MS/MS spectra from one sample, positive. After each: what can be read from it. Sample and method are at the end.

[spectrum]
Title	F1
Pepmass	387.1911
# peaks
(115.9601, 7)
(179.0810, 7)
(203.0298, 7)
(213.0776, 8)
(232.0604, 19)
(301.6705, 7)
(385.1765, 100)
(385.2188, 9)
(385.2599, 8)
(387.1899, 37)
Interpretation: Ion formula probably C19H28N2NaO5+. Another ion of the same compound would help confirm this. RT 210 s.

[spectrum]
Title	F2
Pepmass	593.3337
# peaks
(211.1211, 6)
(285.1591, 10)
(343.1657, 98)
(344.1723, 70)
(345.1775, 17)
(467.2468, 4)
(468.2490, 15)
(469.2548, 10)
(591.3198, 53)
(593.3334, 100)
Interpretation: Likely formula C33H44N4O6 ([M+H]+, ion C33H45N4O6+). Likely class: Tetrapyrroles and derivatives. RT 213 s.
Assigned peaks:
  285.1591: C17H21N2O2+
  343.1657: C19H23N2O4+
  468.2490: C26H34N3O5+
  593.3334: C33H45N4O6+ precursor
Ranked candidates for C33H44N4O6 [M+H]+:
  CCC1=C(C)C(=O)NC1CC1=NC(=Cc2[nH]c(CC3NC(=O)C(CC)C3C)c(C)c2CCC(=O)O)C(CCC(=O)O)=C1C (in silico) (12%)
  CCC=C(C)C(Cc1[nH]c(C=C2N=C(CC3NC(=O)C(C)=C3CC)C(C)=C2CCC(=O)O)c(CCC(=O)O)c1C)NC=O (4%)
  something else (84%)

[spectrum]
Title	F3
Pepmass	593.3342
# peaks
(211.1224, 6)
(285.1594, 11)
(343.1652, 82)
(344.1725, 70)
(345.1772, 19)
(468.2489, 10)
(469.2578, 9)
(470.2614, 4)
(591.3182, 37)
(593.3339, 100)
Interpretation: Likely formula C33H44N4O6 ([M+H]+, ion C33H45N4O6+). Likely class: Tetrapyrroles and derivatives. RT 214 s.
Assigned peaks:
  211.1224: C14H15N2+
  285.1594: C17H21N2O2+
  343.1652: C19H23N2O4+
  468.2489: C26H34N3O5+
  469.2578: C28H37O6+
  593.3339: C33H45N4O6+ precursor
Ranked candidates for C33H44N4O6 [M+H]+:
  CCC1=C(C)C(=O)NC1CC1=NC(=Cc2[nH]c(CC3NC(=O)C(CC)C3C)c(C)c2CCC(=O)O)C(CCC(=O)O)=C1C (in silico) (12%)
  CCC=C(C)C(Cc1[nH]c(C=C2N=C(CC3NC(=O)C(C)=C3CC)C(C)=C2CCC(=O)O)c(CCC(=O)O)c1C)NC=O (4%)
  something else (84%)

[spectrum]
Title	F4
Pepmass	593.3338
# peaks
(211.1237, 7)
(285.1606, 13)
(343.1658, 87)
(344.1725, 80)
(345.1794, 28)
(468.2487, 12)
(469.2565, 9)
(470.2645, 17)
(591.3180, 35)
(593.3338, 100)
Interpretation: Likely formula C33H44N4O6 ([M+H]+, ion C33H45N4O6+). Likely class: Tetrapyrroles and derivatives. RT 215 s.
Assigned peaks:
  211.1237: C14H15N2+
  285.1606: C17H21N2O2+
  343.1658: C19H23N2O4+
  468.2487: C26H34N3O5+
  469.2565: C28H37O6+
  470.2645: C26H36N3O5+
  593.3338: C33H45N4O6+ precursor
Ranked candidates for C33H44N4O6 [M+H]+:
  CCC1=C(C)C(=O)NC1CC1=NC(=Cc2[nH]c(CC3NC(=O)C(CC)C3C)c(C)c2CCC(=O)O)C(CCC(=O)O)=C1C (in silico) (12%)
  CCC=C(C)C(Cc1[nH]c(C=C2N=C(CC3NC(=O)C(C)=C3CC)C(C)=C2CCC(=O)O)c(CCC(=O)O)c1C)NC=O (4%)
  something else (84%)

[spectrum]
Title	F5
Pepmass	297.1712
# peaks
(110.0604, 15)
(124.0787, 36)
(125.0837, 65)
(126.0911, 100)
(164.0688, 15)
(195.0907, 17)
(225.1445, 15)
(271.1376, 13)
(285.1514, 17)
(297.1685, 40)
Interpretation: Ion formula probably C17H21N4O+. RT 215 s.
Assigned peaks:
  110.0604: C6H8NO+
  126.0911: C7H12NO+
  195.0907: C13H11N2+
  297.1685: C17H21N4O+ precursor
Ranked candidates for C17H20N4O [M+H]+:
  Vapitadine, NC(=O)c1cnc2n1CCc1ccccc1C21CCNCC1 (25%)
  something else (75%)

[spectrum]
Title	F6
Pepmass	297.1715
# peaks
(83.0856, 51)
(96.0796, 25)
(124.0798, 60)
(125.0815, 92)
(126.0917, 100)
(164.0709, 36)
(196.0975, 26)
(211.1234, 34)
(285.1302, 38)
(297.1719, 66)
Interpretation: By mass alone: 83.0856 C6H11+. Formula: undetermined. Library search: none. RT 216 s.

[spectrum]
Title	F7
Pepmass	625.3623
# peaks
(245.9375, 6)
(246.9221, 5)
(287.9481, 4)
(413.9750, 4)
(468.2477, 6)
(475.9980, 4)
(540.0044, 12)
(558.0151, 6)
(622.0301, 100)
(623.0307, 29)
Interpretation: Ion formula probably C34H49N4O7+. A better scan would help confirm this. Some main peaks are unassigned, so the spectrum may be mixed. RT 216 s.

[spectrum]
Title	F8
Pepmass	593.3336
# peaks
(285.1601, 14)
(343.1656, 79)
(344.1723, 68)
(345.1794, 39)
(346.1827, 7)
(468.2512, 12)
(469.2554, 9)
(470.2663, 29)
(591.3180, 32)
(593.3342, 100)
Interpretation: Likely formula C33H44N4O6 ([M+H]+, ion C33H45N4O6+). Likely class: Tetrapyrroles and derivatives. RT 217 s.
Assigned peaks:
  285.1601: C17H21N2O2+
  343.1656: C19H23N2O4+
  469.2554: C28H37O6+
  593.3342: C33H45N4O6+ precursor
Ranked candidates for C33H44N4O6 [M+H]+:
  CCC1=C(C)C(=O)NC1CC1=NC(=Cc2[nH]c(CC3NC(=O)C(CC)C3C)c(C)c2CCC(=O)O)C(CCC(=O)O)=C1C (in silico) (12%)
  CCC=C(C)C(Cc1[nH]c(C=C2N=C(CC3NC(=O)C(C)=C3CC)C(C)=C2CCC(=O)O)c(CCC(=O)O)c1C)NC=O (4%)
  something else (84%)

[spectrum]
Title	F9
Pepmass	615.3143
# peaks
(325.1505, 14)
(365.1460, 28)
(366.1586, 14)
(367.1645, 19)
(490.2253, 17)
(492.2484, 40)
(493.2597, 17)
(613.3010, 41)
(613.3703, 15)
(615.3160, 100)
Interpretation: Likely formula C33H44N4O6 ([M+Na]+, ion C33H44N4NaO6+). Likely class: Tetrapyrroles and derivatives. RT 217 s.
Assigned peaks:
  366.1586: C22H21N3NaO+
  490.2253: C29H32NO6+
  615.3160: C33H44N4NaO6+ precursor
Ranked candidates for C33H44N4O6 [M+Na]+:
  Urobilinogen, CCC1=C(C)C(Cc2[nH]c(Cc3[nH]c(CC4NC(=O)C(C)=C4CC)c(C)c3CCC(=O)O)c(CCC(=O)O)c2C)NC1=O (47%)
  something else (53%)

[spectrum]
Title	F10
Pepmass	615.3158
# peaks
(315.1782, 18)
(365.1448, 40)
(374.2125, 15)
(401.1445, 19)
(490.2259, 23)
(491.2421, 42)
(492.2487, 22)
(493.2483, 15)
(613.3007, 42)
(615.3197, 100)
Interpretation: Ion formula probably C33H44N4NaO6+. Likely class: Tetrapyrroles and derivatives. RT 218 s.
Assigned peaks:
  374.2125: C25H28NO2+
  490.2259: C29H32NO6+
  615.3197: C33H44N4NaO6+ precursor
Ranked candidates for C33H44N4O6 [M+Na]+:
  Urobilinogen, CCC1=C(C)C(Cc2[nH]c(Cc3[nH]c(CC4NC(=O)C(C)=C4CC)c(C)c3CCC(=O)O)c(CCC(=O)O)c2C)NC1=O (47%)
  something else (53%)

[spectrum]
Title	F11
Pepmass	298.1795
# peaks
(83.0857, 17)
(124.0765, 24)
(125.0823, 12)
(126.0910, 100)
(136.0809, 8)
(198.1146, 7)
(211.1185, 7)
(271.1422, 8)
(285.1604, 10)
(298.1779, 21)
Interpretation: Ion formula probably C19H24NO2+. RT 220 s.
Assigned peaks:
  83.0857: C6H11+
  124.0765: C7H10NO+
  126.0910: C7H12NO+
  298.1779: C19H24NO2+ precursor

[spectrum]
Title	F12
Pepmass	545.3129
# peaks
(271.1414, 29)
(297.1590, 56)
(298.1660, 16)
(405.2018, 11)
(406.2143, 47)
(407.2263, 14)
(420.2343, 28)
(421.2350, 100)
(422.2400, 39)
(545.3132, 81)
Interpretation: Formula: undetermined. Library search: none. RT 223 s.

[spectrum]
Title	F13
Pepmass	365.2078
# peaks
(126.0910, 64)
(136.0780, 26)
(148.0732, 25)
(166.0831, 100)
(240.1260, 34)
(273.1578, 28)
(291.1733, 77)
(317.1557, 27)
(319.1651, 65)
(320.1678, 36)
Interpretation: Ion formula probably C19H29N2O5+. A better scan would help confirm this. RT 223 s.

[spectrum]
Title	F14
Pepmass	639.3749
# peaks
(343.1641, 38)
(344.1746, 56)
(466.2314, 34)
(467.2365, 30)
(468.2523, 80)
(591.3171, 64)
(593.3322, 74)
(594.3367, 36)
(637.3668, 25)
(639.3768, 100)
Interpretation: Likely formula C35H50N4O7 ([M+H]+, ion C35H51N4O7+). RT 224 s.
Assigned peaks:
  344.1746: C22H22N3O+
  466.2314: C26H32N3O5+
  468.2523: C26H34N3O5+
  591.3171: C33H43N4O6+ (C2H8O lost)
  593.3322: C33H45N4O6+ (C2H6O lost)
  639.3768: C35H51N4O7+ precursor

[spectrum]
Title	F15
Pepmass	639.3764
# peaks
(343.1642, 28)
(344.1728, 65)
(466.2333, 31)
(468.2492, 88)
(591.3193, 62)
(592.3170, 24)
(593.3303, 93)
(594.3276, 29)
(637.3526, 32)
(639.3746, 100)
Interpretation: Likely formula C35H50N4O7 ([M+H]+, ion C35H51N4O7+). RT 225 s.
Assigned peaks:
  343.1642: C19H23N2O4+
  466.2333: C26H32N3O5+
  468.2492: C26H34N3O5+
  591.3193: C33H43N4O6+ (C2H8O lost)
  593.3303: C33H45N4O6+ (C2H6O lost)
  639.3746: C35H51N4O7+ precursor

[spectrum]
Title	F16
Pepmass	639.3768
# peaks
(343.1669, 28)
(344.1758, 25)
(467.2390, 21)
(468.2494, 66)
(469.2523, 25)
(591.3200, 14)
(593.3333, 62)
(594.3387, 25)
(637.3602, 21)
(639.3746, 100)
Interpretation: Likely formula C35H50N4O7 ([M+H]+, ion C35H51N4O7+). Likely class: Tetrapyrroles and derivatives. RT 226 s.
Assigned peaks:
  344.1758: C22H22N3O+
  468.2494: C26H34N3O5+
  591.3200: C33H43N4O6+ (C2H8O lost)
  593.3333: C33H45N4O6+ (C2H6O lost)
  639.3746: C35H51N4O7+ precursor

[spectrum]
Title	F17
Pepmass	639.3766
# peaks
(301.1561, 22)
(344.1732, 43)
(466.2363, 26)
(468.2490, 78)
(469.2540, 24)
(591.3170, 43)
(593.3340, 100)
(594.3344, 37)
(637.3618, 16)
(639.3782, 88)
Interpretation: Likely formula C35H50N4O7 ([M+H]+, ion C35H51N4O7+). RT 227 s.
Assigned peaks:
  301.1561: C17H21N2O3+
  466.2363: C26H32N3O5+
  468.2490: C26H34N3O5+
  591.3170: C33H43N4O6+ (C2H8O lost)
  593.3340: C33H45N4O6+ (C2H6O lost)
  639.3782: C35H51N4O7+ precursor

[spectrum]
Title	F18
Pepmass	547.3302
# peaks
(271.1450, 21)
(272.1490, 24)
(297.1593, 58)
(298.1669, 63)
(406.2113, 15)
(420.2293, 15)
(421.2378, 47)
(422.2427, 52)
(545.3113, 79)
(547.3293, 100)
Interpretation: Ion formula probably C32H43N4O4+. A better scan would help confirm this. RT 227 s.
Assigned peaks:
  271.1450: C16H19N2O2+
  297.1593: C18H21N2O2+
  406.2113: C24H28N3O3+
  421.2378: C27H33O4+
  422.2427: C25H32N3O3+
  547.3293: C32H43N4O4+ precursor

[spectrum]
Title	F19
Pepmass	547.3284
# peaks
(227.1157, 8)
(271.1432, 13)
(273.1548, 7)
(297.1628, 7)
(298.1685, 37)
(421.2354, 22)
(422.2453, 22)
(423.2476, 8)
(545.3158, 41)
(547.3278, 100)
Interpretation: Ion formula probably C32H43N4O4+. Likely class: Tetrapyrroles and derivatives. A better scan would help confirm this. RT 227 s.
Assigned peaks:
  271.1432: C16H19N2O2+
  273.1548: C11H21N4O4+
  297.1628: C23H21+
  421.2354: C27H33O4+
  547.3278: C32H43N4O4+ precursor

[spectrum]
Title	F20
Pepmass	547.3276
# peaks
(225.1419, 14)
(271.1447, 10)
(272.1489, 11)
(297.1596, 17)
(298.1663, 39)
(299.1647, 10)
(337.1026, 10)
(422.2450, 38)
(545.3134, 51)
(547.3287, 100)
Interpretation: Ion formula probably C32H43N4O4+. A better scan would help confirm this. RT 228 s.
Assigned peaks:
  271.1447: C16H19N2O2+
  297.1596: C18H21N2O2+
  299.1647: C19H23O3+
  547.3287: C32H43N4O4+ precursor

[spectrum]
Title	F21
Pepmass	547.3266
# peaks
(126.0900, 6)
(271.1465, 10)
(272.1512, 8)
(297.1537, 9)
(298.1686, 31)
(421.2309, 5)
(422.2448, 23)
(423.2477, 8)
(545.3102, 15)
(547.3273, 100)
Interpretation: Ion formula probably C32H43N4O4+. A better scan would help confirm this. RT 229 s.
Assigned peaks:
  271.1465: C21H19+
  297.1537: C13H21N4O4+
  421.2309: C29H29N2O+
  547.3273: C32H43N4O4+ precursor

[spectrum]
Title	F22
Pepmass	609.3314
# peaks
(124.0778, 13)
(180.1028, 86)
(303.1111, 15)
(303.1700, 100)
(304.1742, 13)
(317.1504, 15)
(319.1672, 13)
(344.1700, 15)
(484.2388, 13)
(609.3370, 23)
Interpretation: Ion formula probably C33H45N4O7+. A better scan would help confirm this. RT 229 s.
Assigned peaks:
  180.1028: C10H14NO2+
  303.1700: C17H23N2O3+
  317.1504: C17H21N2O4+
  344.1700: C16H26NO7+
Ranked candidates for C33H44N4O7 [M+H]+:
  CCC1=C(C)C(Cc2[nH]c(Cc3[nH]c(CC4NC(=O)C(C)=C4CCO)c(C)c3CCC(=O)O)c(CCC(=O)O)c2C)NC1=O (12%)
  something else (88%)

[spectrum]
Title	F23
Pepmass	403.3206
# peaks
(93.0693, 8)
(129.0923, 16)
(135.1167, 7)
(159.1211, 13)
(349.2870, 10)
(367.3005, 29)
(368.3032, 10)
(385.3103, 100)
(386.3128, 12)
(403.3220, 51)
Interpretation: Likely formula C26H42O3 ([M+H]+, ion C26H43O3+). RT 231 s.
Assigned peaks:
  93.0693: C7H9+
  129.0923: C7H13O2+
  135.1167: C10H15+
  349.2870: C26H37+ (3 H2O lost)
  367.3005: C26H39O+ (2 H2O lost)
  385.3103: C26H41O2+ (H2O lost)
  403.3220: C26H43O3+ precursor
Ranked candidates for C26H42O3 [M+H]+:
  CC(CCCC(C)(C)O)C1CCC2C(=CC=C3CC(O)CCC3=O)CCCC21C (14%)
  something else (86%)

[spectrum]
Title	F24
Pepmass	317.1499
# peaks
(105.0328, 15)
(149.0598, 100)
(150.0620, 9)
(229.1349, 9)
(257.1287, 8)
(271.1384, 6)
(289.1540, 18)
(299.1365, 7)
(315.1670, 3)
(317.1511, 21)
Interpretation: Likely formula C17H20N2O4 ([M+H]+, ion C17H21N2O4+). RT 235 s.
Assigned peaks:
  105.0328: C7H5O+
  149.0598: C9H9O2+
  229.1349: C14H17N2O+ (C3H4O3 lost)
  257.1287: C15H17N2O2+ (C2H4O2 lost)
  289.1540: C16H21N2O3+ (CO lost)
  317.1511: C17H21N2O4+ precursor

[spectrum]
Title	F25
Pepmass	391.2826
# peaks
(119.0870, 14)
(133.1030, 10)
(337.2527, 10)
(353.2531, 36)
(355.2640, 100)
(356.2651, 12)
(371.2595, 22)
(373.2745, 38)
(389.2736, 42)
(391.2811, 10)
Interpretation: Ion formula C24H39O4+; adduct and structure open. Likely class: Steroids and steroid derivatives. A better scan would help confirm this. RT 236 s.
Assigned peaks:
  337.2527: C24H33O+ (3 H2O lost)
  355.2640: C24H35O2+ (2 H2O lost)
  373.2745: C24H37O3+ (H2O lost)
Ranked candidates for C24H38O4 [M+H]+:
  3a,7k-chenodeoxy-cholic-acid, CC(CCC(=O)O)C1CCC2C3C(=O)CC4CC(O)CCC4(C)C3CCC12C (9%)
  CC(CCC(=O)O)C1CCC2C3CC(=O)C4CC(O)CCC4(C)C3CCC12C (6%)
  3beta-Hydroxy-11-oxo-5beta-cholan-24-oic Acid, CC(CCC(=O)O)C1CCC2C3CCC4CC(O)CCC4(C)C3C(=O)CC12C (3%)
  something else (82%)

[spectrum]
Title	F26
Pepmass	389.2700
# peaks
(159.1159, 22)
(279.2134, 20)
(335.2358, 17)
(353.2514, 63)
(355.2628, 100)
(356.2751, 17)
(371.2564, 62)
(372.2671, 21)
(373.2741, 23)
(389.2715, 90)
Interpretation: Ion formula C24H37O4+; adduct and structure open. RT 236 s.

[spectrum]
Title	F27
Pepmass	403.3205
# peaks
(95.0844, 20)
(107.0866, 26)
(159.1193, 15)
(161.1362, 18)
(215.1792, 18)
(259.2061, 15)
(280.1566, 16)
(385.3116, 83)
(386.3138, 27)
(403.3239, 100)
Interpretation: Ion formula C26H43O3+; adduct and structure open. RT 238 s.

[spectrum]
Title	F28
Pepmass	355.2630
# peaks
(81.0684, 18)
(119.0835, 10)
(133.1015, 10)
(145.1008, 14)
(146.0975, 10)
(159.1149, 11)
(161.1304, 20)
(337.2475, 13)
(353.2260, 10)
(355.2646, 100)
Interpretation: By mass alone: 146.0975 C10H12N+, 133.1015 C10H13+. Formula: undetermined. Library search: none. RT 241 s.

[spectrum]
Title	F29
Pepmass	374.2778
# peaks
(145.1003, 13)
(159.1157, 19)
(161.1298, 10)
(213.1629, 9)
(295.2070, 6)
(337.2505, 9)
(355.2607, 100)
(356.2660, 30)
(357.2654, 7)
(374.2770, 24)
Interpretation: Formula candidates: C22H36N3O2+ 0.18. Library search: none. RT 241 s.

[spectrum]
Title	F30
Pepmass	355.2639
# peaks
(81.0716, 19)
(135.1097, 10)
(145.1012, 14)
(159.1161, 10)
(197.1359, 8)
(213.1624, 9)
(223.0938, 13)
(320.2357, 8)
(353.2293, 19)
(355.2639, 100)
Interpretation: Ion formula probably C24H35O2+. RT 242 s.

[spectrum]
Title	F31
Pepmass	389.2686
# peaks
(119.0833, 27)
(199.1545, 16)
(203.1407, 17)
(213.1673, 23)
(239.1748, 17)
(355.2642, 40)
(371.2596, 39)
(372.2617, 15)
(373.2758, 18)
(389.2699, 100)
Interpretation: Ion formula C24H37O4+; adduct and structure open. RT 244 s.

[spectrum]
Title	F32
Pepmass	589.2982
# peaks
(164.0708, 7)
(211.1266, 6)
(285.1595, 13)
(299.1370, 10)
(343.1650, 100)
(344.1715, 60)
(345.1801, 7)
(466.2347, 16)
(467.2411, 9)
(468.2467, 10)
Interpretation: [M+H]+ of C33H40N4O6; best candidate, uncertain: C=CC1=C(C)C(CC2=NC(=Cc3[nH]c(CC4NC(=O)C(C)=C4CC)c(C)c3CCC(=O)O)C(CCC(=O)O)=C2C)NC1=O. Likely class: Tetrapyrroles and derivatives. RT 245 s.
Assigned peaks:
  164.0708: C9H10NO2+
  285.1595: C17H21N2O2+
  343.1650: C19H23N2O4+
  345.1801: C19H25N2O4+
  468.2467: C26H34N3O5+
Ranked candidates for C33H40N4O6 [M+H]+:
  C=CC1=C(C)C(CC2=NC(=Cc3[nH]c(CC4NC(=O)C(C)=C4CC)c(C)c3CCC(=O)O)C(CCC(=O)O)=C2C)NC1=O (52%)
  something else (48%)

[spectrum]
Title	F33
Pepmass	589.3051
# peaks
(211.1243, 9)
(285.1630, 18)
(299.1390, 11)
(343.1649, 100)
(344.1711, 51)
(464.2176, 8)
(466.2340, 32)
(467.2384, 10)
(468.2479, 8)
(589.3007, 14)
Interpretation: [M+H]+ of C33H40N4O6; best candidate, uncertain: C=CC1=C(C)C(CC2=NC(=Cc3[nH]c(CC4NC(=O)C(C)=C4CC)c(C)c3CCC(=O)O)C(CCC(=O)O)=C2C)NC1=O. Likely class: Tetrapyrroles and derivatives. RT 245 s.
Assigned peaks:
  211.1243: C14H15N2+
  285.1630: C22H21+
  299.1390: C17H19N2O3+
  343.1649: C19H23N2O4+
  464.2176: C26H30N3O5+
  466.2340: C26H32N3O5+
  468.2479: C26H34N3O5+
  589.3007: C33H41N4O6+ precursor
Ranked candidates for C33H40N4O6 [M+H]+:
  C=CC1=C(C)C(CC2=NC(=Cc3[nH]c(CC4NC(=O)C(C)=C4CC)c(C)c3CCC(=O)O)C(CCC(=O)O)=C2C)NC1=O (51%)
  something else (49%)

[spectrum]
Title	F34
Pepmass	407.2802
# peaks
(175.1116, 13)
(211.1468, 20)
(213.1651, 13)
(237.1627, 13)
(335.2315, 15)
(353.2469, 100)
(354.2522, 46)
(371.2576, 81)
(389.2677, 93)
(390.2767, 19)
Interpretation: Likely formula C24H38O5 ([M+H]+, ion C24H39O5+). Likely class: Steroids and steroid derivatives. RT 246 s.
Assigned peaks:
  175.1116: C12H15O+
  211.1468: C16H19+
  213.1651: C16H21+
  353.2469: C24H33O2+ (3 H2O lost)
  371.2576: C24H35O3+ (2 H2O lost)
  389.2677: C24H37O4+ (H2O lost)

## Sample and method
Species: Homo sapiens
Instrument: impact
Study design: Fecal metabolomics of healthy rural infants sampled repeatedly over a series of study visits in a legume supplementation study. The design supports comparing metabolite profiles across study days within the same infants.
Material: feces
Clinical group: healthy
Method: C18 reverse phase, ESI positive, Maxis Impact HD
Time: day 24
Extract: ethanol-water (9:1)
Project: Malawi Legume Study
Repository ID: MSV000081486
